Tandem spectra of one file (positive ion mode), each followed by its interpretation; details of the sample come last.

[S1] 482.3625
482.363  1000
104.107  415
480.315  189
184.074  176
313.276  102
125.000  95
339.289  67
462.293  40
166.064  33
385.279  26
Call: Likely the lipid LPC O-16:0 (C24H52NO6P, [M+H]+). This scan alone may not settle the call. (p = 0.70). It comes off at 509 s.
Assigned peaks: m/z 104.107 C5H14NO+; m/z 125.000 C2H6O4P+; m/z 184.074 C5H15NO4P+; m/z 313.276 C19H37O3+; m/z 339.289 C21H39O3+; m/z 482.363 precursor

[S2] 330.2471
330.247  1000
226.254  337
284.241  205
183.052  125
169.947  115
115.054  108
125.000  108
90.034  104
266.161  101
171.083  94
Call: Losses from the precursor: CH2O2 to 284.241. By mass alone: 115.054 C9H7+, 90.034 C6H4N+. It comes off at 531 s.

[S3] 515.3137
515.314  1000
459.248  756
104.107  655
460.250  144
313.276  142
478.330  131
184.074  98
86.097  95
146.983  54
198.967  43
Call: By mass alone: 104.107 C5H14NO+, 86.097 C5H12N+. Often a marker: 104.107 (choline); isomers are possible. It comes off at 496 s.

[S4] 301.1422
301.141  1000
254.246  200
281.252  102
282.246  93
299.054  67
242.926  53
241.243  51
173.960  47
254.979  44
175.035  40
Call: Composition C16H22NaO4+; not identified further. This ion alone may not settle the call. It comes off at 525 s.

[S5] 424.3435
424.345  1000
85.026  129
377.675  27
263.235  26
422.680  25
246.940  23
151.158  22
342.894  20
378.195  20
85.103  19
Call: Composition C25H46NO4+; not identified further. This scan alone may not settle the call. It comes off at 505 s.

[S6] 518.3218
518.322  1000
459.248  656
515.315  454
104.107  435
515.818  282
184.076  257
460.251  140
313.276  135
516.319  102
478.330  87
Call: Likely the lipid LPC 16:0 (C24H50NO7P, [M+Na]+). (p = 0.89). It comes off at 499 s.
Assigned peaks: m/z 104.107 C5H14NO+; m/z 184.076 C12H10NO+; m/z 313.276 C19H37O3+; m/z 459.248 C21H41NaO7P+ (C3H9N lost); m/z 518.322 precursor

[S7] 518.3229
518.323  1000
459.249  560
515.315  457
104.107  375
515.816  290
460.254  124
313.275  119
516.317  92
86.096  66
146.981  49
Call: Likely the lipid LPC 16:0 (C24H50NO7P, [M+Na]+). (p = 0.89). It comes off at 497 s.
Assigned peaks: m/z 86.096 C5H12N+; m/z 104.107 C5H14NO+; m/z 313.275 C19H37O3+; m/z 459.249 C21H41NaO7P+ (C3H9N lost); m/z 518.323 precursor

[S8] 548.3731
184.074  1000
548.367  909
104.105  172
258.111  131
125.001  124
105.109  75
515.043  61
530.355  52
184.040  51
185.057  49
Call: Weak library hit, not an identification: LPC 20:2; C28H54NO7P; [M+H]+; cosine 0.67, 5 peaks. It comes off at 524 s.

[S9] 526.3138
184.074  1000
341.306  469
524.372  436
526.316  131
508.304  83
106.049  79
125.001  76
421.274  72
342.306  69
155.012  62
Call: Likely the lipid LPS 18:0 (C24H48NO9P, [M+H]+). (p = 0.87). It comes off at 539 s.
Assigned peaks: m/z 106.049 C3H8NO3+; m/z 125.001 C2H6O4P+; m/z 184.074 C5H15NO4P+; m/z 341.306 C21H41O3+; m/z 421.274 C21H42O6P+; m/z 508.304 C24H47NO8P+ (H2O lost); m/z 526.316 precursor

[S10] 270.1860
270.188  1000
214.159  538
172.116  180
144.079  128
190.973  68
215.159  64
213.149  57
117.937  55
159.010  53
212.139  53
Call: Composition C18H24NO+; not identified further. This scan alone may not settle the call. It comes off at 536 s.

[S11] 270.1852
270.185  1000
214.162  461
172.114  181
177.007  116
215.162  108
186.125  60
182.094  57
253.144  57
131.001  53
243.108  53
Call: Likely formula C18H23NO ([M+H]+, ion C18H24NO+). It comes off at 535 s.

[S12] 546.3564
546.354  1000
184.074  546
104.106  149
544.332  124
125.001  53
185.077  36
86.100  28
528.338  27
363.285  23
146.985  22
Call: Tentatively the lipid LPC 20:3 (C28H52NO7P, [M+H]+). (p = 0.54). It comes off at 500 s.
Assigned peaks: m/z 104.106 C5H14NO+; m/z 125.001 C2H6O4P+; m/z 146.985 C4H4O4P+; m/z 184.074 C5H15NO4P+; m/z 546.354 precursor

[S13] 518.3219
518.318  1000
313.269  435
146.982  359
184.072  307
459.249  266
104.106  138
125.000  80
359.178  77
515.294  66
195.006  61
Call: Best ion formula, uncertain: C24H50NNaO7P+. It comes off at 490 s.

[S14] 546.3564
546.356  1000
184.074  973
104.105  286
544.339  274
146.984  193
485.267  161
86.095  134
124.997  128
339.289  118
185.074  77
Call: Tentatively the lipid LPC 20:3 (C28H52NO7P, [M+H]+). (p = 0.53). It comes off at 501 s.
Assigned peaks: m/z 146.984 C4H4O4P+; m/z 184.074 C5H15NO4P+; m/z 339.289 C21H39O3+; m/z 546.356 precursor

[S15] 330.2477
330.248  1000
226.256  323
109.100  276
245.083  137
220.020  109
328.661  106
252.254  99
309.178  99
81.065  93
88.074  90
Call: No confident match or formula. It comes off at 528 s.

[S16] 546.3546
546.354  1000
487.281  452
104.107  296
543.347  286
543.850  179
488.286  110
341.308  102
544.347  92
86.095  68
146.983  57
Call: Likely the lipid LPC 18:0 (C26H54NO7P, [M+Na]+). (p = 0.84). It comes off at 545 s.
Assigned peaks: m/z 104.107 C5H14NO+; m/z 146.983 C2H5NaO4P+; m/z 341.308 C21H41O3+; m/z 487.281 C23H45NaO7P+ (C3H9N lost); m/z 546.354 precursor

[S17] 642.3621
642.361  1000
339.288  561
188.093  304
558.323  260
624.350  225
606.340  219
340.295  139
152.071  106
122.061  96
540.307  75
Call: Losses from the precursor: H2O to 624.350, 2 H2O to 606.340. It comes off at 491 s.

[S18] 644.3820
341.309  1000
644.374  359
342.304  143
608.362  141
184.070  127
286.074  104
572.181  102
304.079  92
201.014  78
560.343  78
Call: Likely formula C29H58NO12P ([M+H]+, ion C29H59NO12P+). This scan alone may not settle the call. (p = 0.76). It comes off at 516 s.
Possible structures for C29H58NO12P [M+H]+ (probability): CCCCCCCCCCCCCCCCCC(=O)OCC(O)COP(=O)(O)OCCNCC1(O)OCC(O)C(O)C1O: 0.23; CCCCCCCCCCCCCCCCCC(=O)OC(CO)COP(=O)(O)OCCNCC1(O)OCC(O)C(O)C1O: 0.12; none of these: 0.65
Assigned peaks: m/z 286.074 C15H12NO5+; m/z 644.374 precursor

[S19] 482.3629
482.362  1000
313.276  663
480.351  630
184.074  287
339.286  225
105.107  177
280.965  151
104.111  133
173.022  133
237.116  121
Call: Best ion formula, uncertain: C24H53NO6P+. This scan alone may not settle the call. It comes off at 514 s.

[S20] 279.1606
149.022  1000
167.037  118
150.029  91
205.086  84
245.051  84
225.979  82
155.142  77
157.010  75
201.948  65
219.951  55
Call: Likely formula C16H22O4 ([M+H]+, ion C16H23O4+). Class: Benzene and substituted derivatives. (p = 0.85). It comes off at 526 s.
Possible structures for C16H22O4 [M+H]+ (probability): Dibutyl phthalate, CCCCOC(=O)c1ccccc1C(=O)OCCCC: 0.17; Diisobutyl phthalate, CC(C)COC(=O)c1ccccc1C(=O)OCC(C)C: 0.05; Octyl hydrogen phthalate, CCCCCCCCOC(=O)c1ccccc1C(=O)O: 0.04; none of these: 0.74
Assigned peaks: m/z 149.022 C8H5O3+; m/z 155.142 C10H19O+; m/z 205.086 C12H13O3+ (C4H10O lost)

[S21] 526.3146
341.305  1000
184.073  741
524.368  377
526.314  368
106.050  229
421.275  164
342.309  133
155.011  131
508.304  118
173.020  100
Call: Likely the lipid LPS 18:0 (C24H48NO9P, [M+H]+). (p = 0.90). It comes off at 541 s.
Assigned peaks: m/z 106.050 C3H8NO3+; m/z 155.011 C3H8O5P+; m/z 173.020 C3H10O6P+; m/z 184.073 C5H15NO4P+; m/z 341.305 C21H41O3+; m/z 421.275 C21H42O6P+; m/z 508.304 C24H47NO8P+ (H2O lost); m/z 526.314 precursor

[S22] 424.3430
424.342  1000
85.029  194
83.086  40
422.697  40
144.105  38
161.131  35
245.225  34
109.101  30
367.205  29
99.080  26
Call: Composition C25H46NO4+; not identified further. It comes off at 506 s.

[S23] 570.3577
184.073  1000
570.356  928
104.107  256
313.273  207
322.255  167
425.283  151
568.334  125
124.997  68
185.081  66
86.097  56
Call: Likely formula C30H52NO7P ([M+H]+, ion C30H53NO7P+). Class: Glycerophospholipids. (p = 0.86). It comes off at 494 s.
Assigned peaks: m/z 86.097 C5H12N+; m/z 104.107 C5H14NO+; m/z 184.073 C5H15NO4P+; m/z 185.081 C9H13O4+; m/z 313.273 C19H37O3+; m/z 425.283 C24H42O4P+; m/z 570.356 precursor

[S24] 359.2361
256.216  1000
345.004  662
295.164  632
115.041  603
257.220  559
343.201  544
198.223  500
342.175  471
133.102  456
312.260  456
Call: By mass alone: 133.102 C10H13+. It comes off at 518 s.

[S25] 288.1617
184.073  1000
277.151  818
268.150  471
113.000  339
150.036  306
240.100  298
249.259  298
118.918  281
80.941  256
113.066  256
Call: No annotation. It comes off at 491 s.

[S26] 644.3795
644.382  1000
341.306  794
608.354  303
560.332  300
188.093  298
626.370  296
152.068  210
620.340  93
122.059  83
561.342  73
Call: Likely formula C29H58NO12P ([M+H]+, ion C29H59NO12P+). Class: Glycerophospholipids. (p = 0.88). It comes off at 523 s.
Possible structures for C29H58NO12P [M+H]+ (probability): CCCCCCCCCCCCCCCCCC(=O)OCC(O)COP(=O)(O)OCCNCC1(O)OCC(O)C(O)C1O: 0.28; CCCCCCCCCCCCCCCCCC(=O)OC(CO)COP(=O)(O)OCCNCC1(O)OCC(O)C(O)C1O: 0.17; none of these: 0.55
Assigned peaks: m/z 122.059 C7H8NO+; m/z 188.093 C8H14NO4+; m/z 341.306 C21H41O3+; m/z 561.342 C25H54O11P+ (C4H5NO lost); m/z 608.354 C29H55NO10P+ (2 H2O lost); m/z 626.370 C29H57NO11P+ (H2O lost); m/z 644.382 precursor

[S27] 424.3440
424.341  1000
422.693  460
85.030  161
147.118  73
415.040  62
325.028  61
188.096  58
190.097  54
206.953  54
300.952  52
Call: Composition C25H46NO4+; not identified further. This scan alone may not settle the call. It comes off at 507 s.

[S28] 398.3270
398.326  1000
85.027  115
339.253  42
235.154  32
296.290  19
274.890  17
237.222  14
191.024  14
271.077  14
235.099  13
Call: Best ion formula, uncertain: C23H44NO4+. It comes off at 490 s.

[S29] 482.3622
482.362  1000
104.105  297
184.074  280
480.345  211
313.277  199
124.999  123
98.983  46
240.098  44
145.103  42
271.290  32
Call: Composition C24H53NO6P+; not identified further. Class: Glycerophospholipids. This scan alone may not settle the call. (p = 0.97). It comes off at 512 s.
Assigned peaks: m/z 124.999 C2H6O4P+; m/z 184.074 C5H15NO4P+; m/z 240.098 C8H19NO5P+; m/z 482.362 precursor

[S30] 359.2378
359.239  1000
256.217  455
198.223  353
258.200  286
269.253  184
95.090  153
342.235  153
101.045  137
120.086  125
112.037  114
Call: Unassigned. It comes off at 516 s.

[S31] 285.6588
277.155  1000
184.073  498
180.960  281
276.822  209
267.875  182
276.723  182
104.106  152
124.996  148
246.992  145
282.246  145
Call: Not annotated. It comes off at 497 s.

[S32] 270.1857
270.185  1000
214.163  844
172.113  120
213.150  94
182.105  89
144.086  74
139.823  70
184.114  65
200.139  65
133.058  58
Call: Composition C18H24NO+; not identified further. This scan alone may not settle the call. It comes off at 538 s.

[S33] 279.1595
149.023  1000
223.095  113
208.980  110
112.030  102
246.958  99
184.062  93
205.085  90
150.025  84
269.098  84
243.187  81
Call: [M+H]+ of C16H22O4; a weak lead is Dibutyl phthalate, CCCCOC(=O)c1ccccc1C(=O)OCCCC or something close to it. Class: Benzene and substituted derivatives. (p = 0.55). It comes off at 524 s.
Possible structures for C16H22O4 [M+H]+ (probability): Dibutyl phthalate, CCCCOC(=O)c1ccccc1C(=O)OCCCC: 0.13; Butyl isobutyl phthalate, CCCCOC(=O)c1ccccc1C(=O)OCC(C)C: 0.03; none of these: 0.84
Assigned peaks: m/z 149.023 C8H5O3+; m/z 205.085 C12H13O3+ (C4H10O lost)

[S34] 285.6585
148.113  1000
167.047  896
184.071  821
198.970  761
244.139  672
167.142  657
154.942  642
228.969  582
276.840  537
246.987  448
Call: No confident match or formula. It comes off at 500 s.

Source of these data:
Organism or sample type: Mus musculus
Mass spectrometer: Bruker impact HD (Q-TOF)
Preparation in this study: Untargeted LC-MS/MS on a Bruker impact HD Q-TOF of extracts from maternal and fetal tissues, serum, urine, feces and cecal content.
Material: fetal liver
Time: embryonic day 17.5
Project: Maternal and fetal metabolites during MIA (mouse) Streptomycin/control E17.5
